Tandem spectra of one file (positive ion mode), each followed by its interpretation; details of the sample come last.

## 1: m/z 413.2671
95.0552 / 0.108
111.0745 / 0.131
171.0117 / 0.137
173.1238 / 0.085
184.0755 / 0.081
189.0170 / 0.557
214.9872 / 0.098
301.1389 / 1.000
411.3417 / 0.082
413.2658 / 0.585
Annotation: [M+Na]+ of C24H38O4; a weak lead is Dioctyl Phthalate, CCCCCCCCOC(=O)c1ccccc1C(=O)OCCCCCCCC or something close to it. Class: Benzene and substituted derivatives. Estimated probability 0.56. Elutes at 9.8 min.
Peaks: 413.2658 C24H38NaO4+ precursor | 301.1389 C16H22NaO4+
Ranked candidates for C24H38O4 [M+Na]+: Dioctyl Phthalate, CCCCCCCCOC(=O)c1ccccc1C(=O)OCCCCCCCC 0.56 | Diisooctyl phthalate, CC(C)CCCCCOC(=O)c1ccccc1C(=O)OCCCCCC(C)C 0.07 | CCCCCCC(C)OC(=O)c1ccccc1C(=O)OC(C)CCCCCC 0.04 | something else 0.33

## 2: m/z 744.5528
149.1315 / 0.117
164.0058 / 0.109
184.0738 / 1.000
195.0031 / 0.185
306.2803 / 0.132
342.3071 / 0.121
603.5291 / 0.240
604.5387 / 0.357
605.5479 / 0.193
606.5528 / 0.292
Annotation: Ion formula probably C41H79NO8P+. Class: Glycerophospholipids. Estimated probability 0.74. Elutes at 8.8 min.
Peaks: 605.5479 C39H73O4+ | 604.5387 C35H75NO4P+ | 306.2803 C20H36NO+ | 184.0738 C5H15NO4P+ | 149.1315 C11H17+

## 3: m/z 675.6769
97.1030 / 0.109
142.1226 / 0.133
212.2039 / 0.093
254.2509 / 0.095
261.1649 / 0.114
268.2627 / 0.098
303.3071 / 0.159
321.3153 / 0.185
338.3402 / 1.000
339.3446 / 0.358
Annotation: Composition C44H87N2O2+; not identified further. A better scan would help confirm this. Estimated probability 0.95. Elutes at 9.9 min.
Peaks: 338.3402 C22H44NO+ | 321.3153 C22H41O+ | 303.3071 C22H39+ | 268.2627 C17H34NO+ | 142.1226 C8H16NO+

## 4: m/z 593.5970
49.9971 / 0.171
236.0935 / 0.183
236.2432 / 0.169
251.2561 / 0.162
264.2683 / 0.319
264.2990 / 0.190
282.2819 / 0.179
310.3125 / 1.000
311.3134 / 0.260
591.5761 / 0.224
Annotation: Ion formula probably C38H77N2O2+. Much of the strong signal is not assigned to this ion. Elutes at 10.1 min.

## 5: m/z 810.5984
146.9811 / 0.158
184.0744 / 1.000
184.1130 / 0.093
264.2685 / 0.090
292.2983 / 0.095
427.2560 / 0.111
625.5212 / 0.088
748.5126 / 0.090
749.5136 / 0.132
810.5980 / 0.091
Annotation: Likely the lipid PC 38:4 (C46H84NO8P, [M+H]+). Estimated probability 0.74. Elutes at 9.4 min.
Peaks: 810.5980 C46H85NO8P+ precursor | 292.2983 C20H38N+ | 264.2685 C18H34N+ | 184.1130 C13H14N+

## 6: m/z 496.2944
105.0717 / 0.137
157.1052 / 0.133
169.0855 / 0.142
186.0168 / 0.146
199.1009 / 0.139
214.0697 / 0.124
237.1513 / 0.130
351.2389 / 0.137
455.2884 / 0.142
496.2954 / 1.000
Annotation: Ion formula probably C28H44NNaO3P+. Another ion of the same compound would help confirm this. Elutes at 9.1 min.

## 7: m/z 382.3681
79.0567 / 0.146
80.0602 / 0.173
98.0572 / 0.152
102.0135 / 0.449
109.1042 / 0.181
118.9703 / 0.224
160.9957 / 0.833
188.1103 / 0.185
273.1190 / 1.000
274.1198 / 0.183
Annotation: Ion formula probably C24H48NO2+. Much of the strong signal is not assigned to this ion. Elutes at 10.0 min.

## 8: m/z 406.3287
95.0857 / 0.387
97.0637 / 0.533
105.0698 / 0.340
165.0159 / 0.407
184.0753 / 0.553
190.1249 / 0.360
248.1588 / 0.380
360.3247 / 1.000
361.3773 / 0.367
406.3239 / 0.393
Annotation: Formula candidates: C25H44NO3+ 0.24; C20H44N3O5+ 0.20. Precursor loses CH2O2 to 360.3247. Fragments with one fitting formula: 105.0698 C8H9+, 95.0857 C7H11+. Elutes at 9.1 min.

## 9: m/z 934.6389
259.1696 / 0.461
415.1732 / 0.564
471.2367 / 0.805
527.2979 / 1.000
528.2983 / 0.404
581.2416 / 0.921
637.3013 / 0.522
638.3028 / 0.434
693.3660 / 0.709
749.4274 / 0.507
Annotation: Ion formula probably C56H88NO10+. Another ion of the same compound would help confirm this. Estimated probability 0.76. Elutes at 10.1 min.
Peaks: 749.4274 C44H61O10+ | 693.3660 C40H53O10+ | 637.3013 C36H45O10+ | 581.2416 C32H37O10+ | 527.2979 C31H43O7+ | 471.2367 C27H35O7+ | 415.1732 C23H27O7+ | 259.1696 C17H23O2+

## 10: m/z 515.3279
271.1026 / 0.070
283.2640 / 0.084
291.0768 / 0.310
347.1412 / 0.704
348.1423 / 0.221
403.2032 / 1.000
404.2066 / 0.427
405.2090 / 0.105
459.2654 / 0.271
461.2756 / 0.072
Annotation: Likely formula C31H47O4P ([M+H]+, ion C31H48O4P+). Estimated probability 0.85. Elutes at 9.5 min.
Peaks: 459.2654 C27H40O4P+ loss of C4H8 | 403.2032 C23H32O4P+ | 347.1412 C19H24O4P+ | 291.0768 C15H16O4P+
Ranked candidates for C31H47O4P [M+H]+: CC(=O)CP(=O)(Oc1ccc(C(C)(C)C)cc1C(C)(C)C)Oc1ccc(C(C)(C)C)cc1C(C)(C)C (in silico) 0.06 | CC(C)(C)c1cc2c(c(C(C)(C)C)c1)OP(=O)(O)Oc1c(cc(C(C)(C)C)cc1C(C)(C)C)CCC2 0.06 | something else 0.88

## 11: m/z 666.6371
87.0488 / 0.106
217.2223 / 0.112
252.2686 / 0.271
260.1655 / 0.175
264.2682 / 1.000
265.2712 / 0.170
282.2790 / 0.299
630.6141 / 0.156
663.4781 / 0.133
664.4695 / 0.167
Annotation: Likely the lipid Cer 42:1;O3 (C42H83NO4, [M+H]+). Estimated probability 0.74. Elutes at 10.1 min.
Peaks: 630.6141 C42H80NO2+ loss of 2 H2O | 282.2790 C18H36NO+ | 264.2682 C18H34N+ | 252.2686 C17H34N+

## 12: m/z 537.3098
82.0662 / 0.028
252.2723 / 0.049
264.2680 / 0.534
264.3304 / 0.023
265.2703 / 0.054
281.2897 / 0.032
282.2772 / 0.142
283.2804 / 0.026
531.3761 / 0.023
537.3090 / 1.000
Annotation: Ion formula probably C33H42N2NaO3+. Another ion of the same compound would help confirm this. Estimated probability 0.79. Elutes at 9.5 min.
Peaks: 537.3090 C33H42N2NaO3+ precursor | 82.0662 C5H8N+

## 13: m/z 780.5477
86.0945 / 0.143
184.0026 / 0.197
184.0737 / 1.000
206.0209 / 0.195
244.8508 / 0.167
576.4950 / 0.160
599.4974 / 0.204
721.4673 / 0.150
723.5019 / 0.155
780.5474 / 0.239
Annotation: Ion formula probably C44H79NO8P+. A better scan would help confirm this. Estimated probability 0.66. Elutes at 9.5 min.
Peaks: 780.5474 C44H79NO8P+ precursor | 723.5019 C41H72O8P+ loss of C3H7N | 206.0209 C6H9NO5P+ | 184.0737 C5H15NO4P+

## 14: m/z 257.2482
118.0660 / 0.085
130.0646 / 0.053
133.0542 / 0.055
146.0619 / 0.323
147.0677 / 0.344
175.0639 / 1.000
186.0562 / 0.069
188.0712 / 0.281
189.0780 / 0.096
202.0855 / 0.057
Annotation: Ion formula probably C16H33O2+. A better scan would help confirm this. Much of the strong signal is not assigned to this ion. Elutes at 8.9 min.

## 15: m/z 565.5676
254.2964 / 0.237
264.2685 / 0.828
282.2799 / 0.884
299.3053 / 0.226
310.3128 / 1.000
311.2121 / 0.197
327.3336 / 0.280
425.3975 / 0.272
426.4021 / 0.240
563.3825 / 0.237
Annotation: Ion formula probably C36H73N2O2+. A better scan would help confirm this. Much of the strong signal is not assigned to this ion. Elutes at 9.9 min.

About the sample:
Study organism: Homo sapiens
MS platform: maXis
Preparation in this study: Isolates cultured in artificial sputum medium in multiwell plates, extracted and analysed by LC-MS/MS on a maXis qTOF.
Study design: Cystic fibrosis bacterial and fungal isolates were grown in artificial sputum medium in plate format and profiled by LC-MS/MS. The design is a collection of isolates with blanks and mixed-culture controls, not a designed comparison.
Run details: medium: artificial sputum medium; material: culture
Dataset: CF Strains ASM Media
